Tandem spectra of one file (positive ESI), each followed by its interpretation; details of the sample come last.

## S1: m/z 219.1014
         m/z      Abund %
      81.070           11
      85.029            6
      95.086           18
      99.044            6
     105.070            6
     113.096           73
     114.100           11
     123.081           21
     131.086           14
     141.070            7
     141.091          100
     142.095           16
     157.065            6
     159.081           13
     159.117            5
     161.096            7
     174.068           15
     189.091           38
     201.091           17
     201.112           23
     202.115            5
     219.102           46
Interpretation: The ion is C13H15O3+. tR 179 s.

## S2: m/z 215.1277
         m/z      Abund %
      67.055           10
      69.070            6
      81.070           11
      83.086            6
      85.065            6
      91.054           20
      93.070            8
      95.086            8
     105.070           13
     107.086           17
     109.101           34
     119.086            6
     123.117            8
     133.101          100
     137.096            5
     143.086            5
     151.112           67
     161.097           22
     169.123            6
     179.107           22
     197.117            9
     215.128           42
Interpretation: A weak lead: FA 11:2;O2, C11H18O4, [M+H]+. tR 163 s.
Peak formulas, by exact mass: 67.055 C5H7+; 69.070 C5H9+; 81.070 C6H9+; 83.086 C6H11+; 85.065 C5H9O+; 91.054 C7H7+; 93.070 C7H9+; 95.086 C7H11+; 105.070 C8H9+; 107.086 C8H11+; 109.101 C8H13+; 119.086 C9H11+; 123.117 C9H15+; 137.096 C9H13O+; 143.086 C11H11+; 151.112 C10H15O+; 161.097 C11H13O+; 169.123 C10H17O2+; 179.107 C11H15O2+; 197.117 C11H17O3+; 215.128 C11H19O4+ (precursor)

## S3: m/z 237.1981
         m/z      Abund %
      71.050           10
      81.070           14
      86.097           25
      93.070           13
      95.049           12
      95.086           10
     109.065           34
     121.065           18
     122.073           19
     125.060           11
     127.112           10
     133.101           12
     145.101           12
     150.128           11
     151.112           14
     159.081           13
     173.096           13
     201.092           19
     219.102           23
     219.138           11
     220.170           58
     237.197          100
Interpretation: Best ion formula, uncertain: C14H25N2O+. A better scan would help confirm this. tR 169 s.
Peak formulas, by exact mass: 71.050 C4H7O+; 81.070 C6H9+; 86.097 C5H12N+; 93.070 C7H9+; 95.049 C6H7O+; 95.086 C7H11+; 109.065 C7H9O+; 121.065 C8H9O+; 122.073 C8H10O+•; 127.112 C8H15O+; 145.101 C11H13+; 150.128 C10H16N+; 151.112 C10H15O+; 220.170 C14H22NO+; 237.197 C14H25N2O+ (precursor)

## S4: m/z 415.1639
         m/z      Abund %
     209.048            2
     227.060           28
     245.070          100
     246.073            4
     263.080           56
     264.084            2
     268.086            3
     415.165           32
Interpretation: Formula candidates: C17H27N4O6S+, score 0.09. tR 166 s.

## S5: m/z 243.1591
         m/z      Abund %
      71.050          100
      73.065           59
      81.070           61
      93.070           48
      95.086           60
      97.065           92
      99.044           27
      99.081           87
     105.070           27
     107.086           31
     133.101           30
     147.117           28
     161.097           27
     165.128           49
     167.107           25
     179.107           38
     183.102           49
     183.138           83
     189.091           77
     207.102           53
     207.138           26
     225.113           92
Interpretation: Likely formula C13H22O4 ([M+H]+, ion C13H23O4+). tR 162 s.
Peak formulas, by exact mass: 71.050 C4H7O+; 73.065 C4H9O+; 81.070 C6H9+; 93.070 C7H9+; 95.086 C7H11+; 97.065 C6H9O+; 99.044 C5H7O2+; 99.081 C6H11O+; 105.070 C8H9+; 107.086 C8H11+; 147.117 C11H15+; 161.097 C11H13O+; 165.128 C11H17O+; 167.107 C10H15O2+; 179.107 C11H15O2+; 183.102 C10H15O3+; 183.138 C11H19O2+; 207.138 C13H19O2+

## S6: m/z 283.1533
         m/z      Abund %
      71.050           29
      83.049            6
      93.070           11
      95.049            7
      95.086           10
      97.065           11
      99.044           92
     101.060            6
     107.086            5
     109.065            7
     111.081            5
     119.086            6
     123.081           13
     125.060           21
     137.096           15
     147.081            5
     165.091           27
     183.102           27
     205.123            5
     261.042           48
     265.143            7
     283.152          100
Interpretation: Precursor loses C6H10O4 to 137.096. Small ions: 119.086 C9H11+, 107.086 C8H11+, 95.086 C7H11+, 93.070 C7H9+. tR 166 s.

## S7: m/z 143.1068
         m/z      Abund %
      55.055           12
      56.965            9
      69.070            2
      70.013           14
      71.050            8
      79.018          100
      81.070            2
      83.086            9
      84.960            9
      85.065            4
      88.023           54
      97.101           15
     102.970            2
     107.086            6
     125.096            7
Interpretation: Likely formula C8H14O2 ([M+H]+, ion C8H15O2+). Much of the strong signal is not assigned to this ion. tR 180 s.

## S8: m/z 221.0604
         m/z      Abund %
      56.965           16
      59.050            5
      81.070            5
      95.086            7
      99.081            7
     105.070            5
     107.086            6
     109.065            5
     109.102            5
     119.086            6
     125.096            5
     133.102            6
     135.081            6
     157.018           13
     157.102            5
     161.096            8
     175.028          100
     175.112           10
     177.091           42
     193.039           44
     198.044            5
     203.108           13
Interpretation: Small ions: 81.070 C6H9+. tR 169 s.

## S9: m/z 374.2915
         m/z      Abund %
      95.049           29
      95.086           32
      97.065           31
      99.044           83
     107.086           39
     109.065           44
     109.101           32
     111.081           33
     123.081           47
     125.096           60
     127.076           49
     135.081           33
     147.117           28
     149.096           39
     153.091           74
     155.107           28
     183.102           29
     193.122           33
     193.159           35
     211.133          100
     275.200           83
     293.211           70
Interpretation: Best ion formula, uncertain: C20H40NO5+. The call may need more than this one scan. tR 178 s.
Peak formulas, by exact mass: 95.049 C6H7O+; 95.086 C7H11+; 97.065 C6H9O+; 99.044 C5H7O2+; 107.086 C8H11+; 109.065 C7H9O+; 109.101 C8H13+; 111.081 C7H11O+; 127.076 C7H11O2+; 135.081 C9H11O+; 147.117 C11H15+; 149.096 C10H13O+; 153.091 C9H13O2+; 155.107 C9H15O2+; 183.102 C10H15O3+; 193.122 C12H17O2+; 193.159 C13H21O+; 275.200 C18H27O2+; 293.211 C18H29O3+

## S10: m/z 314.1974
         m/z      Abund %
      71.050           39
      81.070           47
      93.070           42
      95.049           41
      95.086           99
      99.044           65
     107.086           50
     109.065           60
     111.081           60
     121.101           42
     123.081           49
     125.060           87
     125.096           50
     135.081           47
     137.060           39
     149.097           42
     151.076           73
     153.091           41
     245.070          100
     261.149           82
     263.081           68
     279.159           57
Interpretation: Likely formula C16H24O5 ([M+NH4]+, ion C16H28NO5+). A better scan would help confirm this. tR 164 s.
Peak formulas, by exact mass: 71.050 C4H7O+; 81.070 C6H9+; 93.070 C7H9+; 95.049 C6H7O+; 95.086 C7H11+; 99.044 C5H7O2+; 107.086 C8H11+; 109.065 C7H9O+; 111.081 C7H11O+; 125.060 C7H9O2+; 135.081 C9H11O+; 137.060 C8H9O2+; 149.097 C10H13O+; 151.076 C9H11O2+; 153.091 C9H13O2+; 261.149 C16H21O3+; 279.159 C16H23O4+

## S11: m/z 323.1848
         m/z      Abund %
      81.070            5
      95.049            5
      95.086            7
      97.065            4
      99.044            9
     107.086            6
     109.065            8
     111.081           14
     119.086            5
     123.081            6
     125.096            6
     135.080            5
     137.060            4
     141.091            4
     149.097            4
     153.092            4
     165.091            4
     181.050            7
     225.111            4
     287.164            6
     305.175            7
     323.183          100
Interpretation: The ion is C18H27O5+. A better scan would help confirm this. tR 174 s.
Peak formulas, by exact mass: 81.070 C6H9+; 95.049 C6H7O+; 95.086 C7H11+; 97.065 C6H9O+; 99.044 C5H7O2+; 107.086 C8H11+; 109.065 C7H9O+; 111.081 C7H11O+; 119.086 C9H11+; 135.080 C9H11O+; 137.060 C8H9O2+; 141.091 C8H13O2+; 149.097 C10H13O+; 153.092 C9H13O2+; 165.091 C10H13O2+; 181.050 C9H9O4+; 225.111 C12H17O4+; 287.164 C18H23O3+; 305.175 C18H25O4+; 323.183 C18H27O5+ (precursor)

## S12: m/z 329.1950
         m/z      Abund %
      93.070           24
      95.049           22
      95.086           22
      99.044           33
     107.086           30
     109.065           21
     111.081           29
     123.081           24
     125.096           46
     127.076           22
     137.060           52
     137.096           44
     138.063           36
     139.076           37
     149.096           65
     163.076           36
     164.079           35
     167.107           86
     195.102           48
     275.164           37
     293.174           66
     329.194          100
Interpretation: Best ion formula, uncertain: C17H29O6+. Possibly formed in the source. tR 172 s.
Peak formulas, by exact mass: 93.070 C7H9+; 95.049 C6H7O+; 95.086 C7H11+; 99.044 C5H7O2+; 107.086 C8H11+; 109.065 C7H9O+; 111.081 C7H11O+; 127.076 C7H11O2+; 137.060 C8H9O2+; 137.096 C9H13O+; 139.076 C8H11O2+; 149.096 C10H13O+; 163.076 C10H11O2+; 167.107 C10H15O2+; 195.102 C11H15O3+; 275.164 C17H23O3+; 293.174 C17H25O4+; 329.194 C17H29O6+ (precursor)

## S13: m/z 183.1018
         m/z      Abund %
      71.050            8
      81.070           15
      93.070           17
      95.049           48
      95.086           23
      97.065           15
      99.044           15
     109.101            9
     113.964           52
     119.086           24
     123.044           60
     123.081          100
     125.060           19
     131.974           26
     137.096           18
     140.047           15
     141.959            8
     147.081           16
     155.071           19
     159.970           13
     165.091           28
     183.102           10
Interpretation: Likely formula C10H14O3 ([M+H]+, ion C10H15O3+). tR 168 s.
Peak formulas, by exact mass: 71.050 C4H7O+; 81.070 C6H9+; 93.070 C7H9+; 95.049 C6H7O+; 95.086 C7H11+; 97.065 C6H9O+; 99.044 C5H7O2+; 109.101 C8H13+; 119.086 C9H11+; 123.044 C7H7O2+; 125.060 C7H9O2+; 137.096 C9H13O+; 140.047 C7H8O3+•; 147.081 C10H11O+; 155.071 C8H11O3+; 165.091 C10H13O2+; 183.102 C10H15O3+ (precursor)

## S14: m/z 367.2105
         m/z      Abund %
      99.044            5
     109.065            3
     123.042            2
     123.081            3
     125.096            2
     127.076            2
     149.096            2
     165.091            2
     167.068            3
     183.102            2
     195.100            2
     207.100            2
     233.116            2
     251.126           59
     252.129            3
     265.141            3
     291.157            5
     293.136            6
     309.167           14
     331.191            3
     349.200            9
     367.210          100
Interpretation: Likely formula C18H32O6 ([M+Na]+, ion C18H32NaO6+). Another ion of the same compound would help confirm this. tR 178 s.
Peak formulas, by exact mass: 99.044 C5H7O2+; 109.065 C7H9O+; 167.068 C7H12NaO3+; 207.100 C10H16NaO3+; 251.126 C12H20NaO4+; 265.141 C13H22NaO4+; 291.157 C15H24NaO4+; 293.136 C14H22NaO5+; 309.167 C15H26NaO5+; 349.200 C18H30NaO5+; 367.210 C18H32NaO6+ (precursor)

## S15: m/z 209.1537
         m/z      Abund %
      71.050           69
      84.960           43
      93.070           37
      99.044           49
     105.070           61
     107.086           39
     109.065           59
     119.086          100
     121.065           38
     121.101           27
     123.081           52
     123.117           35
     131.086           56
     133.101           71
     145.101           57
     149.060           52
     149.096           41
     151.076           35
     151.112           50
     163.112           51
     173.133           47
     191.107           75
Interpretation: Likely formula C13H20O2 ([M+H]+, ion C13H21O2+). tR 174 s.
Possible structures for C13H20O2 [M+H]+ (probability): CC(=O)C=CC12OC1(C)CCCC2(C)C (0.08); CC(=O)C=CC1C(C)=CC(O)CC1(C)C (0.05); CC(=O)C=CC1C(C)=CCC(O)C1(C)C (0.05); something else (0.82)
Peak formulas, by exact mass: 71.050 C4H7O+; 93.070 C7H9+; 99.044 C5H7O2+; 105.070 C8H9+; 107.086 C8H11+; 109.065 C7H9O+; 119.086 C9H11+; 121.065 C8H9O+; 123.117 C9H15+; 131.086 C10H11+; 145.101 C11H13+; 149.096 C10H13O+; 151.076 C9H11O2+; 151.112 C10H15O+; 163.112 C11H15O+; 173.133 C13H17+

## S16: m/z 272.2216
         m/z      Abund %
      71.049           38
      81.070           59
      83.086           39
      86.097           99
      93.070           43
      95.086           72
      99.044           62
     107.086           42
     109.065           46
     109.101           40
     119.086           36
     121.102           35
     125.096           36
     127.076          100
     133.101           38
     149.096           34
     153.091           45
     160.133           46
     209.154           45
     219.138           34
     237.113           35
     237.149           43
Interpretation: Best ion formula, uncertain: C15H30NO3+. tR 179 s.
Peak formulas, by exact mass: 71.049 C4H7O+; 81.070 C6H9+; 83.086 C6H11+; 86.097 C5H12N+; 93.070 C7H9+; 95.086 C7H11+; 99.044 C5H7O2+; 107.086 C8H11+; 109.065 C7H9O+; 109.101 C8H13+; 119.086 C9H11+; 127.076 C7H11O2+; 149.096 C10H13O+; 160.133 C8H18NO2+; 209.154 C13H21O2+

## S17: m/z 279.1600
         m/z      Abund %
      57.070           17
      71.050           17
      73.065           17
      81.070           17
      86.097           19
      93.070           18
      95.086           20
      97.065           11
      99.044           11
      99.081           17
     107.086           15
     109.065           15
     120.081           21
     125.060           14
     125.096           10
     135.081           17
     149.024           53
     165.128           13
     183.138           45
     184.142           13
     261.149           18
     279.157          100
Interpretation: Precursor loses H2O to 261.149. Small ions: 120.081 C8H10N+, 107.086 C8H11+, 95.086 C7H11+, 93.070 C7H9+, 86.097 C5H12N+, 81.070 C6H9+, 57.070 C4H9+. Formula candidates: C10H24N4O3P+, score 0.12. tR 165 s.

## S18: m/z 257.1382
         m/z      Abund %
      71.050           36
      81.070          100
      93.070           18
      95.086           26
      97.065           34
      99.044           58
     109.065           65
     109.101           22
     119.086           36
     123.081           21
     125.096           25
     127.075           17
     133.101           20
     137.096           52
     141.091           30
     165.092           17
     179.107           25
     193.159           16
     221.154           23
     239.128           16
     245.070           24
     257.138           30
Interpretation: Likely formula C13H20O5 ([M+H]+, ion C13H21O5+). A better scan would help confirm this. tR 165 s.
Possible structures for C13H20O5 [M+H]+ (probability): CC1CC(C)(C2OC(=O)C(C)C(O)C2C)OC1=O (0.10); something else (0.90)
Peak formulas, by exact mass: 71.050 C4H7O+; 81.070 C6H9+; 93.070 C7H9+; 95.086 C7H11+; 97.065 C6H9O+; 99.044 C5H7O2+; 109.065 C7H9O+; 109.101 C8H13+; 119.086 C9H11+; 127.075 C7H11O2+; 137.096 C9H13O+; 141.091 C8H13O2+; 165.092 C10H13O2+; 179.107 C11H15O2+; 239.128 C13H19O4+; 257.138 C13H21O5+ (precursor)

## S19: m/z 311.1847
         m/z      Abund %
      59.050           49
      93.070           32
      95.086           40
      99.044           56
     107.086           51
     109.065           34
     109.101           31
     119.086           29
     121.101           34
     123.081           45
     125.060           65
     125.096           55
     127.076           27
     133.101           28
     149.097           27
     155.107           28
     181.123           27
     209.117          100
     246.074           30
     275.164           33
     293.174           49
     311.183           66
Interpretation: Precursor loses H2O to 293.174, 2 H2O to 275.164. Formula candidates: C17H27O5+, score 0.87. Assuming C17H27O5+: fragments: 293.174 C17H25O4+, 275.164 C17H23O3+, 209.117 C12H17O3+, 181.123 C11H17O2+, 155.107 C9H15O2+, 149.097 C10H13O+, 127.076 C7H11O2+, 125.060 C7H9O2+, 119.086 C9H11+, 109.101 C8H13+, 109.065 C7H9O+, 107.086 C8H11+, 99.044 C5H7O2+, 95.086 C7H11+, 93.070 C7H9+, 59.050 C3H7O+. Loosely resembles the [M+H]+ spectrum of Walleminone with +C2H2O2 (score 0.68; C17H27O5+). tR 168 s.

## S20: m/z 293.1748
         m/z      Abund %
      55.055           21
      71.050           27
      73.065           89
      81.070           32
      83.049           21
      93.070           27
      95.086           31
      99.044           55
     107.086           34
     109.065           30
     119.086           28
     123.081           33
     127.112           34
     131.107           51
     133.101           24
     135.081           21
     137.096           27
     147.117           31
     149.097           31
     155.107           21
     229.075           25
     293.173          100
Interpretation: The ion is C17H25O4+. A better scan would help confirm this. tR 172 s.
Peak formulas, by exact mass: 55.055 C4H7+; 71.050 C4H7O+; 73.065 C4H9O+; 81.070 C6H9+; 83.049 C5H7O+; 93.070 C7H9+; 95.086 C7H11+; 99.044 C5H7O2+; 107.086 C8H11+; 109.065 C7H9O+; 119.086 C9H11+; 127.112 C8H15O+; 131.107 C7H15O2+; 135.081 C9H11O+; 137.096 C9H13O+; 147.117 C11H15+; 149.097 C10H13O+; 155.107 C9H15O2+; 293.173 C17H25O4+ (precursor)

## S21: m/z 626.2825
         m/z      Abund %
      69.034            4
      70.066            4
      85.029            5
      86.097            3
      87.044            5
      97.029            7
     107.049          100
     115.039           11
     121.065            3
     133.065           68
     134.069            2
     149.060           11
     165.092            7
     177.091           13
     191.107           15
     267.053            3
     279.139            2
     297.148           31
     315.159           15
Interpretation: [M+NH4]+ of C30H40O13; a weak lead is O=C(CCc1ccc(O)cc1)CC(CCc1ccc(O)cc1)OC1OCC(O)C(OC2OC(CO)C(O)C(O)C2O)C1O or something close to it. Likely class: Diarylheptanoids. tR 168 s.
Possible structures for C30H40O13 [M+NH4]+ (probability): O=C(CCc1ccc(O)cc1)CC(CCc1ccc(O)cc1)OC1OC(CO)C(O)C(O)C1OC1OCC(O)(CO)C1O (0.05); O=C(CCc1ccc(O)cc1)CC(CCc1ccc(O)cc1)OC1OC(COC2OC(CO)C(O)C2O)C(O)C(O)C1O (0.04); O=C(CCc1ccc(O)cc1)CC(CCc1ccc(O)cc1)OC1OC(COC2OCC(O)(CO)C2O)C(O)C(O)C1O (0.04); O=C(CCc1ccc(O)cc1)CC(CCc1ccc(O)cc1)OC1OCC(O)C(OC2OC(CO)C(O)C(O)C2O)C1O (0.03); something else (0.84)
Peak formulas, by exact mass: 85.029 C4H5O2+; 87.044 C4H7O2+; 97.029 C5H5O2+; 107.049 C7H7O+; 115.039 C5H7O3+; 133.065 C9H9O+; 149.060 C9H9O2+; 165.092 C10H13O2+; 177.091 C11H13O2+; 191.107 C12H15O2+; 297.148 C19H21O3+; 315.159 C19H23O4+

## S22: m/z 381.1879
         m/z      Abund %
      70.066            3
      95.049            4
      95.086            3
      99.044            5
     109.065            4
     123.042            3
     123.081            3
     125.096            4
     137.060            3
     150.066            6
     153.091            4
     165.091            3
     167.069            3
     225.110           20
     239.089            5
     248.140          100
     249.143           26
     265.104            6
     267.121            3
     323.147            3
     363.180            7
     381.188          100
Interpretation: Likely formula C18H30O7 ([M+Na]+, ion C18H30NaO7+). A better scan would help confirm this. tR 163 s.
Peak formulas, by exact mass: 95.049 C6H7O+; 99.044 C5H7O2+; 225.110 C10H18NaO4+; 239.089 C10H16NaO5+; 265.104 C12H18NaO5+; 363.180 C18H28NaO6+; 381.188 C18H30NaO7+ (precursor)

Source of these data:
Organism: Homo sapiens
Instrument: Q Exactive
Study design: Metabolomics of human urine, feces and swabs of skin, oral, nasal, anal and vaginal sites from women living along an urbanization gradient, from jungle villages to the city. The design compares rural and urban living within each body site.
Material: vagina
Method: C18 positive ESI, Q Exactive
Extract: ethanol-water (9:1)
Clinical group: healthy
Title: Amerindians UrbanizationGradient
